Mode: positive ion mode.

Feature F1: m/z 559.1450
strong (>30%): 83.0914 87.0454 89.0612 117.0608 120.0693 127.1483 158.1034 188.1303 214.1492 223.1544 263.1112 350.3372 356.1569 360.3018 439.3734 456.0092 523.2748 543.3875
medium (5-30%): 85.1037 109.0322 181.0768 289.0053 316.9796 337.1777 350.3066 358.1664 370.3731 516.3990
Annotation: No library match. No confident formula. Fragments with one fitting formula: 127.1483 C9H19+, 87.0454 C4H7O2+. RT = 643 s

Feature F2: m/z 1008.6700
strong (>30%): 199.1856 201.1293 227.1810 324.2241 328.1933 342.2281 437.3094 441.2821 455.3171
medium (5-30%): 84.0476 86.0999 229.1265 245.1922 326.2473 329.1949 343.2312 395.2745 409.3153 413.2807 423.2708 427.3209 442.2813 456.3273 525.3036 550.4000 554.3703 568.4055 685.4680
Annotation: [M+H]+ of C51H89N7O13; a weak lead is Surfactin A, CC(C)CCCCCCCC1CC(=O)NC(CCC(=O)O)C(=O)NC(CC(C)C)C(=O)NC(CC(C)C)C(=O)NC(C(C)C)C(=O)NC(CC(=O)O)C(=O)NC(CC(C)C)C(=O)NC(CC(C)C)C(=O)O1 or something close to it. A better scan would help confirm this. Confidence 0.66. RT = 561 s.
Peaks: 201.1293: C14H17O+; 227.1810: C17H23+; 245.1922: C17H25O+; 328.1933: C20H26NO3+; 342.2281: C14H28N7O3+; 395.2745: C30H35+; 409.3153: C17H41N6O5+; 423.2708: C31H35O+

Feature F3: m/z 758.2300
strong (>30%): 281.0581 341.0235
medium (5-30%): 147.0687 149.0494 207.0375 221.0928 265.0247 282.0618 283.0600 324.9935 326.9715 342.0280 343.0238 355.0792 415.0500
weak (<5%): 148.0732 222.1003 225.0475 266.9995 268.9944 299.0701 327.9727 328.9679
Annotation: Reads as siloxane background ion. A better scan would help confirm this. Confidence 0.85. RT = 609 s

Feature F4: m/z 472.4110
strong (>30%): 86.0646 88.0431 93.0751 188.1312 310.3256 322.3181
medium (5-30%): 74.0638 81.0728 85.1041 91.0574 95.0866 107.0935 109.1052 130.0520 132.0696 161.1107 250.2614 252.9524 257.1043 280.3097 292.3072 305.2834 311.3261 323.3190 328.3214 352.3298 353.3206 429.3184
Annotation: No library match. No confident formula. Fragments with one fitting formula: 95.0866 C7H11+. RT = 638 s

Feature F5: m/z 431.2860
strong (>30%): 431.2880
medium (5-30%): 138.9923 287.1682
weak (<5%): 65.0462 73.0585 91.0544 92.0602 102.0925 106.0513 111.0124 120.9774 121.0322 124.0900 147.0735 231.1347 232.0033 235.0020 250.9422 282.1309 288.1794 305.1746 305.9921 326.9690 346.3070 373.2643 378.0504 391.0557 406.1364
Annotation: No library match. No confident formula. Fragments with one fitting formula: 106.0513 C3H8NO3+, 102.0925 C5H12NO+, 91.0544 C7H7+. Possible markers: 91.0544 (benzyl or tropylium). RT = 617 s

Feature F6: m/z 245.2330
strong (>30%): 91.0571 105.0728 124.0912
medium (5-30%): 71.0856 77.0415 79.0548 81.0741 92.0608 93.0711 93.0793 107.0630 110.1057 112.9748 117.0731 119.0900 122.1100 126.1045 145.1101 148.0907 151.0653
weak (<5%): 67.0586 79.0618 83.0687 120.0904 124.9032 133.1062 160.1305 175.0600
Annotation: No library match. No confident formula. RT = 587 s

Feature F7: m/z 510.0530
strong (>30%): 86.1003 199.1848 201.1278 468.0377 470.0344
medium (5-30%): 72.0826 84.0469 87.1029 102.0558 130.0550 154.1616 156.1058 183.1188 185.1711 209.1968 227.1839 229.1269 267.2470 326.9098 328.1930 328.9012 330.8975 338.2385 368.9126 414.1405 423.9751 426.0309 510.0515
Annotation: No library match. No confident formula. Fragments with one fitting formula: 102.0558 C4H8NO2+. RT = 613 s

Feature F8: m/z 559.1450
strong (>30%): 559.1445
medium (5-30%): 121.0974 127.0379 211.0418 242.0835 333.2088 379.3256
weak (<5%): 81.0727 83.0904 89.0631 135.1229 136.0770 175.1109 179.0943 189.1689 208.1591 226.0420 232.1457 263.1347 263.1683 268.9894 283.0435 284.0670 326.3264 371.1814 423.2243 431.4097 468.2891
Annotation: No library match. No confident formula. Fragments with one fitting formula: 136.0770 C8H10NO+, 121.0974 C4H13N2O2+. Possible markers: 136.0770 (tyrosine immonium). RT = 639 s

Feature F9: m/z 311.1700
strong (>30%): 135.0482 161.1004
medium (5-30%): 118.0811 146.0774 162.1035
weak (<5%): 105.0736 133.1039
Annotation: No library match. Tentative formulas, best first: C17H27O3S+ 0.41. RT = 560 s

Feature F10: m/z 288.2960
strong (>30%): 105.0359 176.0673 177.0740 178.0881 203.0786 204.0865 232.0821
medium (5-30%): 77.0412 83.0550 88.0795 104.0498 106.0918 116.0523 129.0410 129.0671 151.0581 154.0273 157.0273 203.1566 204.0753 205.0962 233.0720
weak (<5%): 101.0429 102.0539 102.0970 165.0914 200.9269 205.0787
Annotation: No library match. No confident formula. RT = 575 s

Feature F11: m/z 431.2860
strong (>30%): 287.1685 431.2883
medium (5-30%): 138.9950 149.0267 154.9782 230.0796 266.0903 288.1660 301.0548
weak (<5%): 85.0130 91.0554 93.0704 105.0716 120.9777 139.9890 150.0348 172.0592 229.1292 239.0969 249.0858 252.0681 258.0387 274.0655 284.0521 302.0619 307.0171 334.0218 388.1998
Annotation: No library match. No confident formula. Fragments with one fitting formula: 93.0704 C7H9+, 91.0554 C7H7+. RT = 624 s

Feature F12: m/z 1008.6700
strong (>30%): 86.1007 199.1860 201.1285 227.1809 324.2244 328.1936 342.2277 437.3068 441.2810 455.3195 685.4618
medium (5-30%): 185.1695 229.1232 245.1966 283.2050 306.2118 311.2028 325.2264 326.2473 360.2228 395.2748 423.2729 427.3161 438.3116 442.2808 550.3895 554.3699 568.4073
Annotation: [M+H]+ of C51H89N7O13; a weak lead is Surfactin A, CC(C)CCCCCCCC1CC(=O)NC(CCC(=O)O)C(=O)NC(CC(C)C)C(=O)NC(CC(C)C)C(=O)NC(C(C)C)C(=O)NC(CC(=O)O)C(=O)NC(CC(C)C)C(=O)NC(CC(C)C)C(=O)O1 or something close to it. A better scan would help confirm this. Confidence 0.66. RT = 561 s.
Peaks: 201.1285: C14H17O+; 227.1809: C17H23+; 229.1232: C15H17O2+; 283.2050: C15H27N2O3+; 306.2118: C21H26N2+•; 311.2028: C21H27O2+; 328.1936: C20H26NO3+; 342.2277: C14H28N7O3+; 360.2228: C10H30N7O7+; 395.2748: C30H35+; 427.3161: C18H43N4O7+; 685.4618: C31H65N4O12+

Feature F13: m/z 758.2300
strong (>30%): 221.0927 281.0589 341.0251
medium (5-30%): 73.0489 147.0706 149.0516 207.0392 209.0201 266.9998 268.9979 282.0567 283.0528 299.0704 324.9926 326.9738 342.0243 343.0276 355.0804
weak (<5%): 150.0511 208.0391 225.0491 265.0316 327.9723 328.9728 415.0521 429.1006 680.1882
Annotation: Reads as siloxane background ion. A better scan would help confirm this. Confidence 0.86. RT = 604 s

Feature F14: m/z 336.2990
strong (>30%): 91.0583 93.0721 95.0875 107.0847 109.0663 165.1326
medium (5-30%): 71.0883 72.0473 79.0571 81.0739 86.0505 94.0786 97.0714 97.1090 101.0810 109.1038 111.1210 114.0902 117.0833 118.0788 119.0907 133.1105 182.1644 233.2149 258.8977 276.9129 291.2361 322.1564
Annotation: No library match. No confident formula. Fragments with one fitting formula: 109.0663 C7H9O+. RT = 591 s

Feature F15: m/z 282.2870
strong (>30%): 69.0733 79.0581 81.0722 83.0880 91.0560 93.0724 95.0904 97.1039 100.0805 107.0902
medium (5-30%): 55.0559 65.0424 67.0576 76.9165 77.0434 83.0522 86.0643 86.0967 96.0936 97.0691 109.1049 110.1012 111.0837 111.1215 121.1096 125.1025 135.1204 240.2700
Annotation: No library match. No confident formula. RT = 565 s

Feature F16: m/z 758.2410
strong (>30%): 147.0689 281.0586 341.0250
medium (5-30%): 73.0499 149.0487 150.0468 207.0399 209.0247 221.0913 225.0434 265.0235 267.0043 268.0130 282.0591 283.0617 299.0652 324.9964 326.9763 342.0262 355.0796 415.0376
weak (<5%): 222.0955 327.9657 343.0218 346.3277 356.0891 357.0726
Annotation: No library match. Tentative formulas, best first: C42H36N3O11+ 0.11. RT = 607 s

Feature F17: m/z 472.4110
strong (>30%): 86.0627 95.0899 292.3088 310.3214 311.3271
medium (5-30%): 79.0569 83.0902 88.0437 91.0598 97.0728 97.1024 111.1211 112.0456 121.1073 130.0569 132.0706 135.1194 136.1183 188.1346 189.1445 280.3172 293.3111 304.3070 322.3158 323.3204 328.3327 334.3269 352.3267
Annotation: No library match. No confident formula. Fragments with one fitting formula: 97.1024 C7H13+. RT = 637 s

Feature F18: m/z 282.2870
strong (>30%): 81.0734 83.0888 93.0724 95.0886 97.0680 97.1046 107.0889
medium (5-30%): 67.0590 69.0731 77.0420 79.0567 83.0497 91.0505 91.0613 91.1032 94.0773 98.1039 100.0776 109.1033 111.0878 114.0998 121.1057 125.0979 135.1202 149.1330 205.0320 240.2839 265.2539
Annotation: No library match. No confident formula. RT = 566 s

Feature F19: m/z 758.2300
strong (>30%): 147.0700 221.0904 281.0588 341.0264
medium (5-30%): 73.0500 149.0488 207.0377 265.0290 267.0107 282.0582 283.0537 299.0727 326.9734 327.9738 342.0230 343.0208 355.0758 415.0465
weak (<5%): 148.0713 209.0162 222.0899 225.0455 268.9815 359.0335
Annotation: Reads as siloxane background ion. A better scan would help confirm this. Confidence 0.88. RT = 604 s

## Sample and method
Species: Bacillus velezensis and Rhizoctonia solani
MS platform: Xevo G2 Q-Tof
Preparation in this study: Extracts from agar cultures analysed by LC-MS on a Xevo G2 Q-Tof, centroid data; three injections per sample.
Setting: interaction zone
Treatment: co-culture with R. solani
Study: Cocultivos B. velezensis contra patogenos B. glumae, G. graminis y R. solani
Tags: coculture
